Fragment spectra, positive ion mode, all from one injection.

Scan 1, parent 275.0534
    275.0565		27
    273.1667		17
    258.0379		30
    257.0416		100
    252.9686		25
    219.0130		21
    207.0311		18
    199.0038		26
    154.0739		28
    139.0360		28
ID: Precursor loses H2O to 257.0416. Ranked ion formulas (unconfirmed): C12H12NaO6+ (score 0.19, explains 58%). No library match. Elutes at 1.4 min.

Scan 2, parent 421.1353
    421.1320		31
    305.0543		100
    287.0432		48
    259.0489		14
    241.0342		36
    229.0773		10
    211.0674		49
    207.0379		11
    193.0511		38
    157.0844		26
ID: Ranked ion formulas (unconfirmed): C18H21N4O8+ (score 0.11, explains 91%). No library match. Elutes at 1.5 min.

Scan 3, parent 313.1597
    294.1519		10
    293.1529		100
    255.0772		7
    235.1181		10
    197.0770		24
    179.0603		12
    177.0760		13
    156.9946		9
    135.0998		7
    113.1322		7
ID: Precursor loses HF to 293.1529. Small ions: 135.0998 C6H15O3+, 113.1322 C8H17+. Formula: undetermined. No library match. Elutes at 1.5 min.

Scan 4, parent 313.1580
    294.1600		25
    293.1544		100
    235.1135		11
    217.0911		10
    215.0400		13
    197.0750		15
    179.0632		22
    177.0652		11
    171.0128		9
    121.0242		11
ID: Precursor loses HF to 293.1544, C6H6 to 235.1135. Formula: undetermined. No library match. Elutes at 1.5 min.

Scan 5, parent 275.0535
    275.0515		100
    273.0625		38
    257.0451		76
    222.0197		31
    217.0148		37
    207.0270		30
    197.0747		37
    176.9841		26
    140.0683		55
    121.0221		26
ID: Precursor loses H2O to 257.0451. Formula: undetermined. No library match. Elutes at 1.6 min.

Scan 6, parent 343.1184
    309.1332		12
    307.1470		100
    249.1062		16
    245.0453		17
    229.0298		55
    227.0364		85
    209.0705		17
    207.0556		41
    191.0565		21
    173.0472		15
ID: Reads as metal adduct ion. Confidence 0.54. Elutes at 1.6 min.

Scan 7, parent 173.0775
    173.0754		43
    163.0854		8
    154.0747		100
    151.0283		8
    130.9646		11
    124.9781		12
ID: Best ion formula, uncertain: C6H14NaO4+. Another ion of the same compound would help confirm this. Much of the strong signal is not assigned to this ion. Elutes at 1.6 min.

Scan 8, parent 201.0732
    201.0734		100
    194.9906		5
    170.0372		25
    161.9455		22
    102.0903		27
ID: Reads as inorganic or metal-containing ion. This scan alone may not settle the call. Confidence 0.78. Elutes at 1.6 min.

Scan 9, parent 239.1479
    239.1496		100 = C10H23O6+ precursor
    219.0515		8
    195.1248		11 = C8H19O5+ (C2H4O lost)
    191.0628		8
    190.0478		6
    177.1099		6
    154.0813		7
    151.0973		20 = C6H15O4+ (C4H8O2 lost)
    133.0854		66 = C6H13O3+
    89.0633		17
ID: [M+H]+ of C10H22O6, probably pentaethylene glycol, OCCOCCOCCOCCOCCO. This scan alone may not settle the call. Confidence 0.86. Elutes at 1.7 min.
Ranked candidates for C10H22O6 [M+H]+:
pentaethylene glycol, OCCOCCOCCOCCOCCO 86%
other 14%

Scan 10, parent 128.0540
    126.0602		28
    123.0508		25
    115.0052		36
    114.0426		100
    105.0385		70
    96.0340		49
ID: Best ion formula, uncertain: C6H10NS+. This scan alone may not settle the call. Much of the strong signal is not assigned to this ion. Elutes at 1.7 min.

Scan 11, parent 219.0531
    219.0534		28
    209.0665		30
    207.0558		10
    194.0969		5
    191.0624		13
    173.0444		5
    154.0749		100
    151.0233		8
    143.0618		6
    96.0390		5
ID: Probably not a sample metabolite as such: calcium adduct ion, CaC7H15O5+. This scan alone may not settle the call. Confidence 0.90. Elutes at 1.7 min.

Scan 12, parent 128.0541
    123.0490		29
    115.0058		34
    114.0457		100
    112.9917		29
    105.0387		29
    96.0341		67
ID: Best ion formula, uncertain: C6H10NS+. This scan alone may not settle the call. Much of the strong signal is not assigned to this ion. Elutes at 1.8 min.

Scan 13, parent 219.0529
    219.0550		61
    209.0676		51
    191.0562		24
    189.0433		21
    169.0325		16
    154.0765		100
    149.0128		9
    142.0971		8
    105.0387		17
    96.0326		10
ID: Probably not a sample metabolite as such: calcium adduct ion, CaC7H15O5+. This scan alone may not settle the call. Confidence 0.89. Elutes at 1.8 min.

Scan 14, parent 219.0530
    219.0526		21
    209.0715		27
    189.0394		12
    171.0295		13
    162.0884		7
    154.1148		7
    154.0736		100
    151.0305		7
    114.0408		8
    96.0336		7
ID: Probably not a sample metabolite as such: calcium adduct ion, CaC7H15O5+. This scan alone may not settle the call. Confidence 0.89. Elutes at 1.8 min.

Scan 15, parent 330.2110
    313.1852		100 = C13H29O8+ (NH3 lost)
    301.9400		14
    294.9265		13
    293.2135		14
    253.1813		16
    251.1482		9 = C11H23O6+ (C2H9NO2 lost)
    246.8687		22
    157.0847		10 = C8H13O3+
    145.0850		14 = C7H13O3+
    89.0656		12
ID: Best ion formula, uncertain: C13H32NO8+. Another ion of the same compound would help confirm this. Confidence 0.69. Elutes at 1.8 min.

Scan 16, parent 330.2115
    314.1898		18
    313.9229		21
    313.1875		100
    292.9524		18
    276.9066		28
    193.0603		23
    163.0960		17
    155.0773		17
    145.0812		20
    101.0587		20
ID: Best ion formula, uncertain: C13H32NO8+. Another ion of the same compound would help confirm this. Much of the strong signal is not assigned to this ion. Elutes at 1.9 min.

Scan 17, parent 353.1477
    353.1476		8 = C20H21N2O4+ precursor
    307.1406		46
    238.0682		9
    237.0636		100 = C14H9N2O2+
    220.0583		8
    219.0533		65
    209.0677		22
    207.0549		5 = C13H7N2O+
    191.0594		24 = C13H7N2+
    173.0484		9
ID: Best ion formula, uncertain: C20H21N2O4+. Confidence 0.71. Elutes at 1.9 min.

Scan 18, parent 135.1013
    135.0975		35
    131.9734		40
    118.0936		27
    117.1345		5
    117.0892		100 = C6H13O2+ (H2O lost)
    113.0355		20
    77.0590		11 = C3H9O2+ (C3H6O lost)
ID: Best ion formula, uncertain: C6H15O3+. This scan alone may not settle the call. Confidence 0.69. Elutes at 1.9 min.

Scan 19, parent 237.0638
    237.0642		100 = C14H9N2O2+ precursor
    220.0589		11
    219.0531		56
    215.1599		4
    209.0690		21 = C13H9N2O+ (CO lost)
    207.0527		10
    191.0570		26
    189.0438		5
    173.0518		8
    103.0748		5
ID: Best ion formula, uncertain: C14H9N2O2+. This scan alone may not settle the call. Confidence 0.88. Elutes at 1.9 min.

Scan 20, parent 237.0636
    237.0636		100 = C14H9N2O2+ precursor
    220.0596		4
    219.0530		39
    217.1132		3
    209.0699		21 = C13H9N2O+ (CO lost)
    207.0516		7
    191.0576		16
    189.0416		8
    173.0460		7
    160.9848		3
ID: Best ion formula, uncertain: C14H9N2O2+. This scan alone may not settle the call. Confidence 0.88. Elutes at 1.9 min.

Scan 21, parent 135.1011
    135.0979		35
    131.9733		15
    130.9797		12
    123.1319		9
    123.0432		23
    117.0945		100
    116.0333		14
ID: Composition C6H15O3+; not identified further. This scan alone may not settle the call. Much of the strong signal is not assigned to this ion. Elutes at 1.9 min.

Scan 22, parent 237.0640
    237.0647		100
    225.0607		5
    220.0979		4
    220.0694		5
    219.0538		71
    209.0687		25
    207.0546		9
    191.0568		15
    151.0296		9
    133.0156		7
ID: Reads as metal adduct ion. Confidence 0.87. Elutes at 2.0 min.

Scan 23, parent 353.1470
    353.1508		7 = C20H21N2O4+ precursor
    308.1484		3
    307.1427		41 = C19H19N2O2+ (CH2O2 lost)
    238.0647		6
    237.0638		100 = C14H9N2O2+
    220.0567		3
    219.0536		65
    209.0699		13 = C13H9N2O+
    191.0586		27
    173.0458		3
ID: Best ion formula, uncertain: C20H21N2O4+. This scan alone may not settle the call. Confidence 0.69. Elutes at 2.0 min.

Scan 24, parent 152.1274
    152.1259		16
    135.1022		100 = C6H15O3+ (NH3 lost)
    125.0068		4
    124.0903		2
    117.0905		43 = C6H13O2+ (H2O + NH3 lost)
    99.0826		3
    77.0618		3
ID: Likely formula C6H14O3 ([M+NH4]+, ion C6H18NO3+). Confidence 0.80. Elutes at 2.0 min.
Ranked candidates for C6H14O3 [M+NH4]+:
1,1'-oxydi-2-propanol, CC(O)COCC(C)O 17%
poly(propylene glycol) macromolecule, CC(O)COC(C)CO 12%
3-(3-hydroxypropoxy)propan-1-ol, OCCCOCCCO 7%
other 64%

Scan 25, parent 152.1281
    152.1275		6 = C6H18NO3+ precursor
    136.1050		8
    135.1026		100 = C6H15O3+ (NH3 lost)
    134.0584		5
    125.0024		5
    120.0458		6
    118.0899		7
    117.0899		55 = C6H13O2+ (H2O + NH3 lost)
    116.0462		5
    114.0435		5
ID: Likely formula C6H14O3 ([M+NH4]+, ion C6H18NO3+). This scan alone may not settle the call. Confidence 0.76. Elutes at 2.0 min.
Ranked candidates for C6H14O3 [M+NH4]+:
1,1'-oxydi-2-propanol, CC(O)COCC(C)O 12%
poly(propylene glycol) macromolecule, CC(O)COC(C)CO 9%
3-(3-hydroxypropoxy)propan-1-ol, OCCCOCCCO 5%
other 74%

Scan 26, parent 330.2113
    314.1893		28
    313.1863		100 = C13H29O8+ (NH3 lost)
    304.8929		4
    293.1172		4
    269.1685		13
    259.1464		4
    203.9060		4
    145.0844		12 = C7H13O3+
    133.0869		9 = C6H13O3+
    119.0742		4
ID: Best ion formula, uncertain: C13H32NO8+. Another ion of the same compound would help confirm this. Confidence 0.82. Elutes at 2.1 min.

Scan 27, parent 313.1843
    313.1860		100 = C13H29O8+ precursor
    293.1563		29
    151.0993		19
    145.0856		25 = C7H13O3+
    134.0887		14
    133.0853		32 = C6H13O3+
    107.0732		11
    101.0583		12 = C5H9O2+
    95.0851		11 = C7H11+
    89.0598		27 = C4H9O2+
ID: Likely formula C13H28O8 ([M+H]+, ion C13H29O8+). Class: Glycerolipids. This scan alone may not settle the call. Confidence 0.90. Elutes at 2.1 min.
Ranked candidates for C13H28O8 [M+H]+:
OCCOCCOCCOCC(O)COCCOCCO (in silico) 8%
pentaerythritol ethoxylate (3/4 EO/OH), OCCOCC(COCCO)(COCCO)COCCO 5%
other 87%

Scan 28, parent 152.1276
    135.0999		100 = C6H15O3+ (NH3 lost)
    133.0142		9
    125.0788		2
    118.0925		6
    117.0906		39 = C6H13O2+ (H2O + NH3 lost)
    97.0098		5
ID: Likely formula C6H14O3 ([M+NH4]+, ion C6H18NO3+). Confidence 0.81. Elutes at 2.1 min.
Ranked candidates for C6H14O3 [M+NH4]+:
1,1'-oxydi-2-propanol, CC(O)COCC(C)O 17%
poly(propylene glycol) macromolecule, CC(O)COC(C)CO 12%
3-(3-hydroxypropoxy)propan-1-ol, OCCCOCCCO 7%
other 64%

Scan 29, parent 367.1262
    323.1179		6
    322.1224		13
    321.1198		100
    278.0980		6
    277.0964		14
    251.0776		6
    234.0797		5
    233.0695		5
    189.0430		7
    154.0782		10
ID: Precursor loses CH2O2 to 321.1198. Ranked ion formulas (unconfirmed): C18H18F3N2O3+ (score 0.20, explains 94%). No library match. Elutes at 2.1 min.

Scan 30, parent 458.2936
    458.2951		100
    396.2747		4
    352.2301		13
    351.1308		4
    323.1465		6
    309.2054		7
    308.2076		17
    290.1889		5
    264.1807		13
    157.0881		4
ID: Ranked ion formulas (unconfirmed): C24H44NO5S+ (score 0.29, explains 66%). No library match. Elutes at 2.1 min.

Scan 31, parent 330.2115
    314.1900		22
    313.1852		100 = C13H29O8+ (NH3 lost)
    312.9772		10
    233.1140		9
    195.1411		11
    133.0793		9
    95.0836		12
    90.0654		11
    89.0591		17 = C4H9O2+
    87.0463		11
ID: Best ion formula, uncertain: C13H32NO8+. Another ion of the same compound would help confirm this. Confidence 0.50. Elutes at 2.1 min.

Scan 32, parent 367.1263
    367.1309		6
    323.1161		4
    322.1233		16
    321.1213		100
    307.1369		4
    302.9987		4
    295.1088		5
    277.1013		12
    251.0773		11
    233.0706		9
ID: Precursor loses CH2O2 to 321.1213. Ranked ion formulas (unconfirmed): C18H18F3N2O3+ (score 0.46, explains 80%). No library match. Elutes at 2.1 min.

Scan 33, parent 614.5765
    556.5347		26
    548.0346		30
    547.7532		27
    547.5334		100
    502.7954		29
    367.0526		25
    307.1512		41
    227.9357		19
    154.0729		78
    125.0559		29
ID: Ranked ion formulas (unconfirmed): C37H76NO5+ (score 0.14, explains 38%). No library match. Elutes at 2.1 min.

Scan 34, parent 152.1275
    152.1281		17 = C6H18NO3+ precursor
    149.0089		5
    136.1012		10
    135.1013		100 = C6H15O3+ (NH3 lost)
    125.0533		8
    117.0896		68 = C6H13O2+ (H2O + NH3 lost)
    115.0142		6
ID: Likely formula C6H14O3 ([M+NH4]+, ion C6H18NO3+). Confidence 0.81. Elutes at 2.3 min.
Ranked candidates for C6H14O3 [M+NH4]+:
1,1'-oxydi-2-propanol, CC(O)COCC(C)O 17%
poly(propylene glycol) macromolecule, CC(O)COC(C)CO 12%
3-(3-hydroxypropoxy)propan-1-ol, OCCCOCCCO 7%
other 64%

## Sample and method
Organism or sample type: Homo sapiens
Mass spectrometer: maXis
Sample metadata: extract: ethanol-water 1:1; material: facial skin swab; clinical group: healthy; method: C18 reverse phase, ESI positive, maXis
Data set: Shiseido skin samples
